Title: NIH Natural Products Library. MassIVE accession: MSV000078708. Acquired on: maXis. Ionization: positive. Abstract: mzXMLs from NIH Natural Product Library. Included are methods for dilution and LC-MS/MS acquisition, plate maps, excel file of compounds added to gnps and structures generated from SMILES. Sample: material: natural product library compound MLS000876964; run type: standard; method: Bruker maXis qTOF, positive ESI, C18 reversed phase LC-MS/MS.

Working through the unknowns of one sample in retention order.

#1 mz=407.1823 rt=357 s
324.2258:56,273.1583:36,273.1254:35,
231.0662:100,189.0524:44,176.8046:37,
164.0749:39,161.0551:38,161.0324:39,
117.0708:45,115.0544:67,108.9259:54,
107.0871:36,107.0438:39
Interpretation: Ion formula probably C25H27O5+. Another ion of the same compound would help confirm this. Much of the strong signal is not assigned to this ion.

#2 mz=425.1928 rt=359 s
351.1225:16 "C21H19O5+ loss of C4H10O",297.0800:10 "C17H13O5+",249.0750:23 "C13H13O5+",
239.1049:9 "C16H15O2+",233.0729:11,231.0672:100 "C13H11O4+",
219.0711:9,203.0704:11 "C12H11O3+",190.0211:9,
189.0561:15 "C11H9O3+",189.0183:50,177.0181:14 "C9H5O4+",
135.0838:11,135.0450:12 "C8H7O2+"
Interpretation: C25H29O6+; most likely C25H28O6 as [M+H]+. No structure assigned. A better scan would help confirm this. (p = 0.78).
Ranked candidates for C25H28O6 [M+H]+: Kushenol E, CC(C)=CCc1c(O)c(CC=C(C)C)c2c(c1O)C(=O)CC(c1ccc(O)cc1O)O2 0.14; Monotesone B, CC(C)=CCc1c(O)c(CC=C(C)C)c2c(c1O)C(=O)CC(c1cc(O)cc(O)c1)O2 0.06; 6,8-Diprenyleriodictyol, CC(C)=CCc1c(O)c(CC=C(C)C)c2c(c1O)C(=O)CC(c1ccc(O)c(O)c1)O2 0.03; other 0.77

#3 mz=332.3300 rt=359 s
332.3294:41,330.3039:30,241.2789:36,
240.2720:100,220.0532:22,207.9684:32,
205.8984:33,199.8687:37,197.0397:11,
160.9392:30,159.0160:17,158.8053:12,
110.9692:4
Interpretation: Likely Benzyl-dimethyl-tetradecylammonium, CCCCCCCCCCCCCC[N+](C)(C)Cc1ccccc1 or a close isomer (C23H42N, [M]+). Much of the strong signal is not assigned to this ion.

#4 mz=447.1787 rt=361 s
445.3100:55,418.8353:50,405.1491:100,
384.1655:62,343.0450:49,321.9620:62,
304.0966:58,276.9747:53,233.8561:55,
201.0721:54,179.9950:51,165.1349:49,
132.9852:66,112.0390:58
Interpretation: Ion formula probably C25H28NaO6+. Another ion of the same compound would help confirm this. Much of the strong signal is not assigned to this ion.

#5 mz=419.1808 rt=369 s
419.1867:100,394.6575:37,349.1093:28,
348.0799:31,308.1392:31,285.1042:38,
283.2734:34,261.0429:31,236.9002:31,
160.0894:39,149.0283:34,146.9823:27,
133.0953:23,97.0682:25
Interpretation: Ion formula probably C24H28NaO5+. Another ion of the same compound would help confirm this. Much of the strong signal is not assigned to this ion.

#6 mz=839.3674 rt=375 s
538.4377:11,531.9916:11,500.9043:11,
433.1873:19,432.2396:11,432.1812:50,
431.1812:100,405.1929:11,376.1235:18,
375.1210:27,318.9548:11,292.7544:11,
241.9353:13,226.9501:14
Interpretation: Likely 6,8-Diprenylnaringenin, CC(C)=CCc1c(O)c(CC=C(C)C)c2c(c1O)C(=O)CC(c1ccc(O)cc1)O2 or a close isomer (C25H28O5, [2M+Na]+). Another ion of the same compound would help confirm this. (p = 0.73)

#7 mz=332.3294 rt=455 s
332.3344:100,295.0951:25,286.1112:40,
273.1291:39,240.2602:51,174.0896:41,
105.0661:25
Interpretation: Ion formula probably C23H42N+. A better scan would help confirm this. Much of the strong signal is not assigned to this ion.

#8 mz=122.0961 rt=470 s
122.0997:43,107.0703:84,106.0647:100 "C7H8N+ loss of CH4"
Interpretation: Tentatively N,N-Dimethylaniline, CN(C)c1ccccc1 (C8H11N, [M+H]+). (p = 0.58).
Ranked candidates for C8H11N [M+H]+: N,N-Dimethylaniline, CN(C)c1ccccc1 0.58; 2,4,6-Trimethylpyridine, Cc1cc(C)nc(C)c1 0.05; other 0.37

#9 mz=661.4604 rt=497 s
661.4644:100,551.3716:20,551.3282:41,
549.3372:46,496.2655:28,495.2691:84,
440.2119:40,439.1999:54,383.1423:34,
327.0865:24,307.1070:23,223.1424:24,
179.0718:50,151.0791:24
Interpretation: No confident match or formula.

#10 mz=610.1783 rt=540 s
539.4033:56,419.0044:51,401.9891:51,
400.9908:52,374.0760:36 "C14H16NO11+",355.0692:100,
299.0576:45 "C16H11O6+",285.0074:59 "C7H9O12+",282.0489:48 "C8H12NO10+",
281.0455:85 "C16H9O5+",266.9971:38 "C7H7O11+",239.0992:92,
222.0806:49,148.0652:38
Interpretation: Ion formula probably C27H32NO15+. (p = 0.53)

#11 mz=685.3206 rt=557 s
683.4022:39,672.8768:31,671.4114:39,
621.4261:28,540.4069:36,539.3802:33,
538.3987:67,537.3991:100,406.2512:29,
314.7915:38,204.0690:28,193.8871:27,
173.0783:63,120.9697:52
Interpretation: Not annotated.
